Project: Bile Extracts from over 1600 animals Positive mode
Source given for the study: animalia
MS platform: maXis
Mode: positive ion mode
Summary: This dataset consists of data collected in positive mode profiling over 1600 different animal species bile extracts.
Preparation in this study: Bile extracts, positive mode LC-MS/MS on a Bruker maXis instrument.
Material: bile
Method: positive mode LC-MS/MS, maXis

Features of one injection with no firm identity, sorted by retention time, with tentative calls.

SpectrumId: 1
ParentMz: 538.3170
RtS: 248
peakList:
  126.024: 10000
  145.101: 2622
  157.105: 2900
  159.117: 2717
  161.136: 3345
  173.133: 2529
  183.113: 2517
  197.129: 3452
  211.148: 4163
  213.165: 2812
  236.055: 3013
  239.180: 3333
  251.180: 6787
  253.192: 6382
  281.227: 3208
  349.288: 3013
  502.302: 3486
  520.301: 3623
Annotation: Best ion formula, uncertain: C29H48NO6S+. Estimated probability 0.80.
Fragment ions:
  502.302 C29H44NO4S+ (2 H2O lost)
  349.288 C26H37+
  281.227 C21H29+
  251.180 C19H23+
  239.180 C18H23+
  213.165 C16H21+
  211.148 C16H19+
  173.133 C13H17+
  161.136 C9H21S+
  159.117 C12H15+
  157.105 C9H17S+
  145.101 C11H13+

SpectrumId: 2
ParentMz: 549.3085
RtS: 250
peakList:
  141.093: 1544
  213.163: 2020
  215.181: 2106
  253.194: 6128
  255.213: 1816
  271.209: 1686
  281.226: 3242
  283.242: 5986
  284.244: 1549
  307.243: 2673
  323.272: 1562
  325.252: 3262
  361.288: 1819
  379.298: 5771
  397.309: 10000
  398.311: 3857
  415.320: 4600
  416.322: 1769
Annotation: Ion C27H49O9S+, likely [M+H]+ of C27H48O9S; structure open. Much of the strong signal is not assigned to this ion.

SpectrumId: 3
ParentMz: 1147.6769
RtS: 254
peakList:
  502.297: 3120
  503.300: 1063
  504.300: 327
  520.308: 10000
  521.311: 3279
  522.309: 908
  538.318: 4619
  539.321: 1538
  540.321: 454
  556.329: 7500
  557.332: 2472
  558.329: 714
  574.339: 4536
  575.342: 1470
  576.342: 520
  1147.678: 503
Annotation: The ion is C58H103N2O16S2+. Much of the strong signal is not assigned to this ion.

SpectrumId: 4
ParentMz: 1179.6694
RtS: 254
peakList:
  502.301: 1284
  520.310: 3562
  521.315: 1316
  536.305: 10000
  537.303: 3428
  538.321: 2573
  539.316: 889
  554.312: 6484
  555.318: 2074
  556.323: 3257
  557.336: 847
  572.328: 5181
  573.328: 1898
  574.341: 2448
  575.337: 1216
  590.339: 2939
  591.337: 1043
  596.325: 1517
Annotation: Best ion formula, uncertain: C58H103N2O18S2+. Another ion of the same compound would help confirm this. Much of the strong signal is not assigned to this ion.

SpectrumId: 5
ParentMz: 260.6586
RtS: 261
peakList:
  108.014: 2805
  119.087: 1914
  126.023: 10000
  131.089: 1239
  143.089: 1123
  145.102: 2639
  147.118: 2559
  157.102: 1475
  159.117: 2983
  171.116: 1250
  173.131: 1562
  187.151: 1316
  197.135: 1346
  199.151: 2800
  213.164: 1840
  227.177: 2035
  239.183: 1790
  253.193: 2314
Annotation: No confident match or formula.

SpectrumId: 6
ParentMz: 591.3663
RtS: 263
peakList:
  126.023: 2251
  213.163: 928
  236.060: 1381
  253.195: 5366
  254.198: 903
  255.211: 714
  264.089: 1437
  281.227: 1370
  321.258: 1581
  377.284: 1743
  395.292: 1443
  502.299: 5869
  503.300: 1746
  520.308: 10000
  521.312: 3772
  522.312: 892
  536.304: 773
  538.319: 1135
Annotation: Tentatively CC(CCC(O)C(C)C(=O)NCCS(=O)(=O)O)C1CCC2C3C(O)CC4CC(O)CCC4(C)C3CC(O)C12C (C29H51NO8S, [M+NH4]+). Likely class: Steroids and steroid derivatives. Estimated probability 0.58.
Ranked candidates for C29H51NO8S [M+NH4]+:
  CC(CCC(O)C(C)C(=O)NCCS(=O)(=O)O)C1CCC2C3C(O)CC4CC(O)CCC4(C)C3CC(O)C12C, p=0.58
  something else, p=0.42
Fragment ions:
  538.319 C29H48NO6S+ (2 H2O + NH3 lost)
  520.308 C29H46NO5S+ (H9NO3 lost)
  502.299 C29H44NO4S+ (H11NO4 lost)
  281.227 C21H29+
  255.211 C19H27+
  253.195 C19H25+
  236.060 C8H14NO5S+
  213.163 C16H21+
  126.023 C2H8NO3S+

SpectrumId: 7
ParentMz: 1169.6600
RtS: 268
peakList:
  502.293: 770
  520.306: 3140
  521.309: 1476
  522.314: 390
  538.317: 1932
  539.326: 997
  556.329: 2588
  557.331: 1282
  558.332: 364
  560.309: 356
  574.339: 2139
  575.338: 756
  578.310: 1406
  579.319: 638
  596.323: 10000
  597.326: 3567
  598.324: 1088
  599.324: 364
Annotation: Best ion formula, uncertain: C58H102N2NaO16S2+. Another ion of the same compound would help confirm this. Much of the strong signal is not assigned to this ion.

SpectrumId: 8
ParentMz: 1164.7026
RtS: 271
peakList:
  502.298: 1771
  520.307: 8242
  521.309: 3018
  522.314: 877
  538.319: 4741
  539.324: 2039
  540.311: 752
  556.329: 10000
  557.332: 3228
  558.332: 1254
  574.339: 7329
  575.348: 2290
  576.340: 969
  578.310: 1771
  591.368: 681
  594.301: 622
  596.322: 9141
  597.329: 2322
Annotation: The ion is C58H106N3O16S2+. Another ion of the same compound would help confirm this. Much of the strong signal is not assigned to this ion.
